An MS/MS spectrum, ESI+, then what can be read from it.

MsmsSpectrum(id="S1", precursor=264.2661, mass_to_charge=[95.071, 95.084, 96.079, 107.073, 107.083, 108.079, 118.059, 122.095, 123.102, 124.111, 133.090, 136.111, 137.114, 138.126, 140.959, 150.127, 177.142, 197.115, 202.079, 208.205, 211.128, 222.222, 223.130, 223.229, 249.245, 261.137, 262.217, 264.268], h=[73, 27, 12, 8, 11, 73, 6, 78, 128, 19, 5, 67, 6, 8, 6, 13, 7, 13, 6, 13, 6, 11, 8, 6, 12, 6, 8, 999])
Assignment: Best ion formula, uncertain: C18H34N+. RT = 571 s.
Fragment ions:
95.084 C7H11+ loss of C11H23N
96.079 C6H10N+ loss of C12H24
107.083 C8H11+ loss of C10H23N
108.079 C7H10N+ loss of C11H24
122.095 C8H12N+ loss of C10H22
124.111 C8H14N+ loss of C10H20
136.111 C9H14N+ loss of C9H20
138.126 C9H16N+ loss of C9H18
150.127 C10H16N+ loss of C8H18
208.205 C14H26N+ loss of C4H8
264.268 C18H34N+ precursor

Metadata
Sample origin: Xenorhabdus
Acquired on: impact
Preparation in this study: Bacterial culture extracts analysed by UPLC-HRMS on a Bruker impact QTOF instrument.
Study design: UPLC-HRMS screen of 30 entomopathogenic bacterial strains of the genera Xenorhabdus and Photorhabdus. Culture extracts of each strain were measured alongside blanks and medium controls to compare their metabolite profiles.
Title: Xenorhabdus Photorhabdus GoetheUni
